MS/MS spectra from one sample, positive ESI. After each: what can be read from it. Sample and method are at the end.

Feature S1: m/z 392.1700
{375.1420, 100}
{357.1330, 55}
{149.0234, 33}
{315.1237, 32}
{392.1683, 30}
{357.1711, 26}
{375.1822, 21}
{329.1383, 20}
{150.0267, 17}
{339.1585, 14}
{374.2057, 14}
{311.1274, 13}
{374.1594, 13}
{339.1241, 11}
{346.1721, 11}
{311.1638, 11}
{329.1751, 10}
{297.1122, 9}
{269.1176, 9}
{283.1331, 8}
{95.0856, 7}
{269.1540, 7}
Likely formula C20H22O7 ([M+NH4]+, ion C20H26NO7+). Elutes at 6.1 min.

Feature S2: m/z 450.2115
{415.1781, 100}
{433.1898, 84}
{397.1632, 56} (C23H25O6+ (2 H2O + NH3 lost))
{369.1701, 49} (C22H25O5+ (CH7NO3 lost))
{387.1821, 46}
{415.1342, 38}
{351.1591, 27} (C22H23O4+ (CH9NO4 lost))
{323.1642, 26} (C21H23O3+)
{355.1549, 22} (C21H23O5+ (C2H9NO3 lost))
{341.1755, 21} (C21H25O4+)
{369.1315, 21}
{387.1347, 20}
{327.1594, 20} (C20H23O4+)
{109.0650, 19} (C7H9O+)
{107.0857, 19} (C8H11+)
{173.0963, 18} (C12H13O+)
{135.0805, 18} (C9H11O+)
{432.2137, 18}
{433.1396, 18}
{341.1389, 17} (C20H21O5+)
{414.1928, 17} (C23H28NO6+ (2 H2O lost))
{295.1696, 16} (C20H23O2+)
Ion formula probably C23H32NO8+. Estimated probability 0.66. Elutes at 6.2 min.
Possible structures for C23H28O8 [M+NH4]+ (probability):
- CC1(C)OC(=O)C=CC2(C)C1CC(=O)C1(C)C2CCC2(C)C(C(=O)O)OC(=O)C3OC321, p=22%
- something else, p=78%

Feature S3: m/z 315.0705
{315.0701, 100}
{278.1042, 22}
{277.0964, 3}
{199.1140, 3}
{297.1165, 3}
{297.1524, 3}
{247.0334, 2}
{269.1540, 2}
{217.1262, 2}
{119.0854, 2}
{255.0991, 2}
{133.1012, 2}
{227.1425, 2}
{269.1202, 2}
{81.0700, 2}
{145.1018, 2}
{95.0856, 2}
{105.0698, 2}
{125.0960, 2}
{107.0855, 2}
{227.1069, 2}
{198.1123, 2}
Small ions: 145.1018 C11H13+, 125.0960 C8H13O+, 107.0855 C8H11+, 105.0698 C8H9+, 95.0856 C7H11+, 81.0700 C6H9+. Elutes at 6.2 min.

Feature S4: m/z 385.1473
{385.1465, 100} (precursor)
{213.0733, 29} (C8H14NaO5+)
{281.0994, 26} (C12H18NaO6+)
{299.1101, 25} (C12H20NaO7+ (C4H6O2 lost))
{117.0910, 22} (C6H13O2+)
{195.0627, 20} (C8H12NaO4+)
{118.0943, 10}
{368.2729, 7}
{176.1362, 6}
{175.1329, 6} (C9H19O3+)
{367.1582, 3}
{350.1667, 3}
{368.1795, 2}
{234.1777, 2}
{147.1168, 2} (C11H15+)
{127.0366, 2} (C4H8NaO3+)
{339.1601, 2}
{119.0854, 2} (C9H11+)
{135.0801, 2} (C9H11O+)
{322.1739, 1}
{189.1269, 1} (C13H17O+)
{99.0439, 1} (C5H7O2+)
[M+Na]+ of C16H26O9; a weak lead is CC(O)CC(=O)OC(C)CC(=O)OC(C)CC(=O)OC(C)CC(=O)O or something close to it. Class: Carboxylic acids and derivatives. Estimated probability 0.51. Elutes at 6.2 min.
Possible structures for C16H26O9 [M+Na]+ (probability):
- CC(O)CC(=O)OC(C)CC(=O)OC(C)CC(=O)OC(C)CC(=O)O, p=40%
- something else, p=60%

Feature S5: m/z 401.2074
{401.2056, 100} (precursor)
{234.1125, 52} (C13H16NO3+)
{173.0961, 26} (C12H13O+)
{135.0803, 17} (C9H11O+)
{161.0961, 13} (C11H13O+)
{383.1921, 5}
{147.0804, 5} (C10H11O+)
{383.1471, 5}
{355.1543, 3} (C21H23O5+ (CH6N2 lost))
{337.1797, 3}
{355.1932, 3}
{365.1360, 3}
{145.1010, 3} (C11H13+)
{366.1647, 3}
{100.0392, 3} (C4H6NO2+)
{109.0651, 3} (C7H9O+)
{337.1426, 3} (C21H21O4+ (CH8N2O lost))
{107.0855, 2} (C8H11+)
{341.1384, 2} (C20H21O5+ (C2H8N2 lost))
{338.1686, 2}
{295.1323, 2} (C19H19O3+)
{133.1010, 2} (C10H13+)
Ion formula probably C22H29N2O5+. Estimated probability 0.61. Elutes at 6.2 min.

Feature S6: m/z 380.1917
{155.0702, 100} (C8H11O3+)
{87.0441, 92} (C4H7O2+)
{173.0809, 57} (C8H13O4+)
{191.0912, 40} (C8H15O5+)
{259.1169, 33} (C12H19O6+)
{345.1695, 30}
{105.0546, 24} (C4H9O3+)
{363.1805, 23}
{363.1430, 20}
{345.1329, 18}
{277.1280, 16} (C12H21O7+)
{327.1588, 14}
{299.1638, 13}
{317.1750, 12}
{317.1379, 12}
{299.1273, 10}
{271.1683, 7}
{285.1484, 7}
{327.1219, 7}
{241.1042, 6}
{362.1656, 6}
{281.1533, 6}
[M+NH4]+ of C16H26O9; best candidate, uncertain: CC(O)CC(=O)OC(C)CC(=O)OC(C)CC(=O)OC(C)CC(=O)O. Class: Carboxylic acids and derivatives. Estimated probability 0.68. Elutes at 6.3 min.
Possible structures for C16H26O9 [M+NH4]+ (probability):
- CC(O)CC(=O)OC(C)CC(=O)OC(C)CC(=O)OC(C)CC(=O)O, p=68%
- something else, p=32%

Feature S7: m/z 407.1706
{323.1141, 100}
{389.1582, 97} (C21H25O7+ (H2O lost))
{361.1632, 74} (C20H25O6+ (CH2O2 lost))
{343.1542, 68} (C20H23O5+ (CH2O2 + H2O lost))
{389.1981, 50}
{371.1478, 48} (C21H23O6+ (2 H2O lost))
{371.1859, 47}
{329.1382, 41} (C19H21O5+ (C2H6O3 lost))
{301.1430, 40} (C18H21O4+)
{315.1592, 39} (C19H23O4+ (C2H4O4 lost))
{297.1482, 37} (C19H21O3+)
{325.1431, 36} (C20H21O4+ (CH6O4 lost))
{135.0806, 36} (C9H11O+)
{109.0648, 35} (C7H9O+)
{343.1908, 35}
{123.0804, 35}
{283.1329, 34} (C18H19O3+)
{255.1376, 33} (C17H19O2+)
{159.1168, 32} (C12H15+)
{269.1534, 30} (C18H21O2+)
{107.0855, 30} (C8H11+)
{347.1472, 29}
Likely formula C21H26O8 ([M+H]+, ion C21H27O8+). Estimated probability 0.83. Elutes at 6.4 min.

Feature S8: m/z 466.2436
{466.2445, 100} (precursor)
{83.0493, 26} (C5H7O+)
{122.0600, 25} (C7H8NO+)
{431.1623, 12}
{150.0912, 10} (C9H12NO+)
{403.1743, 9} (C22H27O7+ (C2H9NO lost))
{366.1906, 8} (C19H28NO6+)
{449.1761, 8}
{385.1606, 6}
{250.1437, 6} (C14H20NO3+)
{431.2126, 6}
{168.1020, 5} (C9H14NO2+)
{413.2033, 5} (C20H31NO8+•)
{384.2010, 5} (C19H30NO7+ (C5H6O lost))
{385.2089, 5} (C19H31NO7+•)
{413.1493, 5}
{137.0595, 3} (C8H9O2+)
{367.1527, 3} (C22H23O5+ (C2H13NO3 lost))
{395.1903, 3}
{123.0805, 3}
{357.1705, 3} (C21H25O5+)
{109.0648, 3} (C7H9O+)
Ion formula probably C24H36NO8+. Estimated probability 0.80. Elutes at 6.4 min.

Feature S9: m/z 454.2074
{419.1637, 100}
{437.1778, 71}
{401.1532, 57}
{373.1625, 56}
{391.1718, 53}
{419.2106, 49}
{401.2058, 40} (C19H31NO8+•)
{327.1589, 30} (C20H23O4+)
{355.1547, 28} (C21H23O5+ (CH9NO4 lost))
{355.1900, 28}
{373.2083, 28}
{391.2134, 28}
{107.0855, 24} (C8H11+)
{313.1440, 22} (C19H21O4+)
{285.1489, 21} (C18H21O3+)
{109.0650, 21} (C7H9O+)
{299.1636, 21} (C19H23O3+)
{345.1698, 21} (C20H25O5+)
{165.0914, 20} (C10H13O2+)
{359.1487, 19} (C20H23O6+ (C2H9NO3 lost))
{383.1898, 19}
{341.1375, 19} (C20H21O5+)
Composition C22H32NO9+; not identified further. Estimated probability 1.00. Elutes at 6.4 min.

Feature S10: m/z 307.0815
{307.0813, 100} (precursor)
{181.0495, 23} (C9H9O4+)
{205.0496, 10} (C11H9O4+)
{257.0445, 8} (C14H9O5+ (CH6O2 lost))
{229.0497, 7} (C13H9O4+ (C2H6O3 lost))
{187.0390, 7} (C11H7O3+)
{223.0602, 6} (C11H11O5+ (C4H4O2 lost))
{289.1434, 4}
{211.0390, 4} (C13H7O3+ (C2H8O4 lost))
{289.1798, 3}
{243.1379, 3}
{179.0706, 3} (C10H11O3+)
{261.1476, 3}
{201.0545, 2} (C12H9O3+)
{271.1323, 2}
{247.0610, 2} (C13H11O5+ (C2H4O2 lost))
{151.0752, 2} (C9H11O2+)
{229.1227, 2}
{201.1268, 2}
{135.0806, 2} (C9H11O+)
{145.1010, 2} (C11H13+)
{93.0699, 2} (C7H9+)
Likely formula C15H14O7 ([M+H]+, ion C15H15O7+). Estimated probability 0.74. Elutes at 6.4 min.

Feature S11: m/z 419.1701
{401.2029, 100}
{401.1495, 85}
{373.1622, 70}
{355.1521, 70}
{383.1877, 64}
{355.1920, 56}
{123.0804, 47}
{373.2058, 47}
{383.1448, 47}
{187.1121, 47} (C13H15O+)
{327.1583, 44} (C20H23O4+ (C2H4O4 lost))
{313.1430, 44} (C19H21O4+)
{109.0648, 43} (C7H9O+)
{295.1328, 42} (C19H19O3+)
{337.1436, 41} (C21H21O4+ (CH6O4 lost))
{161.0963, 40} (C11H13O+)
{135.0802, 40} (C9H11O+)
{95.0852, 39} (C7H11+)
{173.0962, 38} (C12H13O+)
{119.0855, 37} (C9H11+)
{341.1751, 36} (C21H25O4+ (CH2O4 lost))
{281.1535, 36} (C19H21O2+)
Composition C22H27O8+; not identified further. Estimated probability 0.93. Elutes at 6.4 min.

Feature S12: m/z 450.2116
{415.1728, 100}
{433.1865, 77} (C23H29O8+ (NH3 lost))
{369.1693, 53} (C22H25O5+ (CH7NO3 lost))
{387.1817, 44} (C22H27O6+ (CH5NO2 lost))
{397.1602, 38}
{351.1588, 28} (C22H23O4+ (CH9NO4 lost))
{341.1749, 26} (C21H25O4+)
{397.2112, 26}
{415.2169, 21}
{309.1493, 20} (C20H21O3+)
{325.1801, 20} (C21H25O3+)
{323.1643, 19} (C21H23O3+)
{135.0806, 18} (C9H11O+)
{327.1594, 18} (C20H23O4+)
{369.2073, 17}
{355.1541, 17} (C21H23O5+ (C2H9NO3 lost))
{149.0960, 17} (C10H13O+)
{95.0853, 16} (C7H11+)
{281.1533, 16} (C19H21O2+)
{253.1227, 15} (C17H17O2+)
{119.0854, 15} (C9H11+)
{387.1417, 15}
Ion formula probably C23H32NO8+. Estimated probability 0.66. Elutes at 6.5 min.
Possible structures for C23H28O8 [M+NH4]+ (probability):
- CC1(C)OC(=O)C=CC2(C)C1CC(=O)C1(C)C2CCC2(C)C(C(=O)O)OC(=O)C3OC321, p=23%
- something else, p=77%

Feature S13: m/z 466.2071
{431.1601, 100}
{449.1743, 66}
{431.2111, 66}
{403.1711, 65}
{385.1605, 53}
{413.2034, 47} (C20H31NO8+•)
{413.1485, 44}
{385.2068, 44}
{269.1755, 31} (C15H25O4+)
{339.1587, 29} (C21H23O4+)
{357.1705, 25} (C21H25O5+)
{161.0963, 24} (C11H13O+)
{395.1872, 24}
{177.0910, 24} (C11H13O2+)
{367.1918, 24}
{403.2141, 23}
{367.1513, 23}
{339.1964, 22} (C22H27O3+)
{371.1448, 22}
{311.1633, 22} (C20H23O3+)
{109.0650, 21} (C7H9O+)
{343.1537, 21} (C20H23O5+)
Composition C23H32NO9+; not identified further. Estimated probability 0.98. Elutes at 6.5 min.

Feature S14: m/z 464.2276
{447.2080, 100}
{429.1915, 96} (C24H29O7+ (H2O + NH3 lost))
{383.1847, 65} (C23H27O5+ (CH7NO3 lost))
{411.1768, 64}
{401.2003, 51}
{429.1480, 36}
{401.1492, 33}
{365.1751, 32} (C23H25O4+ (CH9NO4 lost))
{355.1910, 32} (C22H27O4+)
{173.0959, 31} (C12H13O+)
{341.1753, 29} (C21H25O4+)
{337.1798, 29} (C22H25O3+)
{135.0804, 28} (C9H11O+)
{123.0804, 26}
{411.2191, 26}
{393.1716, 26}
{109.0649, 24} (C7H9O+)
{107.0855, 24} (C8H11+)
{121.1011, 24}
{323.1647, 24} (C21H23O3+)
{187.1114, 23} (C13H15O+)
{383.1456, 23}
Likely formula C24H30O8 ([M+NH4]+, ion C24H34NO8+). Estimated probability 0.78. Elutes at 6.6 min.

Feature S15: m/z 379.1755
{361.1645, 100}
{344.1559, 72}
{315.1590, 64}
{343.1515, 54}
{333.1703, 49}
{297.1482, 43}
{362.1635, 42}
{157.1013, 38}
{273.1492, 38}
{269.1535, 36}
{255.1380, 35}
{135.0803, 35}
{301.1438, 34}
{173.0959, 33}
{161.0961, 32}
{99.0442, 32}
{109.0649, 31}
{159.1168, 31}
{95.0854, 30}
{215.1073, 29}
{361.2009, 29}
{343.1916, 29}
Mass differences fit H2O to 361.1645, CH2O2 to 333.1703, CH2O2 + H2O to 315.1590. Small ions: 159.1168 C12H15+, 157.1013 C12H13+, 135.0803 C9H11O+, 109.0649 C7H9O+, 99.0442 C5H7O2+, 95.0854 C7H11+. Elutes at 6.7 min.

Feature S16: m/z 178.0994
{178.0990, 100} (precursor)
{97.1012, 65} (C7H13+ (CH4ClNO lost))
{83.0856, 41} (C6H11+ (C2H6ClNO lost))
{125.0959, 28}
{119.0492, 22}
{142.1225, 10} (C8H16NO+ (HCl lost))
{107.0854, 9}
{86.0600, 8} (C4H8NO+ (C4H9Cl lost))
{100.1120, 8} (C6H14N+ (C2H3ClO lost))
{100.0755, 8} (C5H10NO+ (C3H7Cl lost))
{91.0545, 8}
{146.0599, 6}
{79.0542, 4} (C6H7+ (C2H10ClNO lost))
{120.0446, 4}
{81.0701, 4} (C6H9+ (C2H8ClNO lost))
{132.0809, 3}
{150.0908, 3}
{136.0753, 2}
{88.0215, 2}
{124.1120, 2}
{122.1044, 2}
{133.1015, 2}
[M+H]+ of C8H16ClNO; best candidate, uncertain: 8-chlorooctanamide, NC(=O)CCCCCCCCl. Class: Fatty Acyls. Estimated probability 0.63. Elutes at 6.7 min.
Possible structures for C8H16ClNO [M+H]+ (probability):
- 8-chlorooctanamide, NC(=O)CCCCCCCCl, p=63%
- something else, p=37%

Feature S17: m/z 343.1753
{199.0964, 100} (C10H15O4+)
{139.0753, 80} (C8H11O2+)
{95.0491, 35} (C6H7O+)
{181.0860, 26} (C10H13O3+)
{167.1066, 16} (C10H15O2+)
{125.0960, 14} (C8H13O+)
{325.1719, 12}
{153.0910, 11} (C9H13O2+)
{187.0963, 9} (C9H15O4+)
{83.0493, 9} (C5H7O+)
{297.1493, 9}
{97.0648, 9} (C6H9O+)
{107.0855, 7} (C8H11+)
{325.1430, 7}
{311.0838, 6}
{135.0804, 6} (C9H11O+)
{95.0855, 6} (C7H11+)
{81.0700, 6} (C6H9+)
{325.1072, 6}
{111.0806, 6} (C7H11O+)
{119.0853, 5} (C9H11+)
{109.1012, 5} (C8H13+)
Ion formula probably C17H27O7+. Estimated probability 0.79. Elutes at 6.7 min.

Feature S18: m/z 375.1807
{375.1798, 100} (precursor)
{144.1018, 66}
{357.1705, 48} (C21H25O5+ (H2O lost))
{283.1693, 30} (C19H23O2+ (C2H4O4 lost))
{311.1644, 30} (C20H23O3+ (CH2O2 + H2O lost))
{329.1752, 29} (C20H25O4+ (CH2O2 lost))
{339.1589, 24} (C21H23O4+ (2 H2O lost))
{357.1325, 21}
{269.1534, 21} (C18H21O2+)
{235.1316, 20}
{315.1595, 18} (C19H23O4+ (C2H4O2 lost))
{297.1486, 18} (C19H21O3+ (C2H6O3 lost))
{123.0804, 17}
{329.1375, 17} (C19H21O5+ (C2H6O lost))
{173.0962, 16} (C12H13O+)
{107.0855, 15} (C8H11+)
{311.1273, 15} (C19H19O4+ (C2H8O2 lost))
{161.0959, 15} (C11H13O+)
{149.0962, 15} (C10H13O+)
{145.1012, 14} (C11H13+)
{297.1126, 14} (C18H17O4+ (C3H10O2 lost))
{119.0856, 14} (C9H11+)
Likely formula C21H26O6 ([M+H]+, ion C21H27O6+). Estimated probability 0.84. Elutes at 6.7 min.

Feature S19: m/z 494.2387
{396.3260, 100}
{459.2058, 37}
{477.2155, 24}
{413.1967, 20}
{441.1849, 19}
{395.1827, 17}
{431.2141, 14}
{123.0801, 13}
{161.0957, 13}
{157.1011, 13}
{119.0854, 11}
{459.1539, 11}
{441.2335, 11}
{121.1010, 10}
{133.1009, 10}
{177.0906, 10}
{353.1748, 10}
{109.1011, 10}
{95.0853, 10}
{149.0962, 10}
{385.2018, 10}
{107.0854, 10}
Composition C25H36NO9+; not identified further. A better scan would help confirm this. Elutes at 6.7 min.

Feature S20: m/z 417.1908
{417.1932, 100} (precursor)
{399.1826, 66}
{381.1291, 42}
{353.1751, 33} (C22H25O4+ (CH2O2 + H2O lost))
{371.1877, 24}
{123.0801, 22}
{135.0807, 21} (C9H11O+)
{381.1750, 20}
{399.1408, 20}
{121.1010, 20}
{107.0855, 20} (C8H11+)
{109.0647, 20} (C7H9O+)
{325.1801, 20} (C21H25O3+ (C2H4O4 lost))
{133.1009, 20} (C10H13+)
{119.0855, 20} (C9H11+)
{357.1707, 19} (C21H25O5+ (C2H4O2 lost))
{335.1633, 19} (C22H23O3+ (CH6O4 lost))
{159.1166, 18} (C12H15+)
{371.1435, 18}
{311.1641, 17} (C20H23O3+)
{307.1695, 17} (C21H23O2+)
{151.0750, 17} (C9H11O2+)
Composition C23H29O7+; not identified further. Estimated probability 0.96. Elutes at 6.8 min.

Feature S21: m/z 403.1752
{403.1747, 100} (precursor)
{385.1645, 44} (C22H25O6+ (H2O lost))
{385.2022, 29}
{357.1689, 23} (C21H25O5+ (CH2O2 lost))
{339.1592, 22} (C21H23O4+ (CH2O2 + H2O lost))
{297.1485, 17} (C19H21O3+)
{339.1967, 16}
{367.1921, 16}
{367.1514, 16}
{119.0855, 16} (C9H11+)
{311.1643, 14} (C20H23O3+ (C2H4O4 lost))
{145.1007, 14} (C11H13+)
{95.0857, 14} (C7H11+)
{121.1016, 13}
{343.1541, 13} (C20H23O5+ (C2H4O2 lost))
{293.1537, 13} (C20H21O2+)
{225.1273, 13} (C16H17O+)
{93.0698, 13} (C7H9+)
{123.0802, 13}
{135.0807, 12} (C9H11O+)
{107.0855, 12} (C8H11+)
{173.0963, 12} (C12H13O+)
Likely formula C22H26O7 ([M+H]+, ion C22H27O7+). A better scan would help confirm this. Estimated probability 0.78. Elutes at 6.8 min.

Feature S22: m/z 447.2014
{447.1996, 100} (precursor)
{429.1881, 70}
{383.1856, 38} (C23H27O5+ (CH2O2 + H2O lost))
{123.0802, 33}
{135.0804, 32} (C9H11O+)
{133.1010, 30} (C10H13+)
{411.2178, 30}
{161.0962, 29} (C11H13O+)
{411.1708, 28}
{191.1066, 28} (C12H15O2+)
{147.0804, 27} (C10H11O+)
{430.1913, 27}
{95.0855, 27} (C7H11+)
{93.0700, 26} (C7H9+)
{145.1012, 26} (C11H13+)
{401.1935, 26}
{119.0855, 26} (C9H11+)
{107.0855, 26} (C8H11+)
{159.1165, 26} (C12H15+)
{121.1013, 26}
{355.1909, 26} (C22H27O4+ (C2H4O4 lost))
{109.1012, 26} (C8H13+)
Likely formula C24H30O8 ([M+H]+, ion C24H31O8+). Estimated probability 0.84. Elutes at 6.8 min.

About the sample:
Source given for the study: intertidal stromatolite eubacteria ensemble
MS platform: Q Exactive
Site: S4
Setting: stromatolite barrage pool
Material: pool water (dissolved organic matter)
Method: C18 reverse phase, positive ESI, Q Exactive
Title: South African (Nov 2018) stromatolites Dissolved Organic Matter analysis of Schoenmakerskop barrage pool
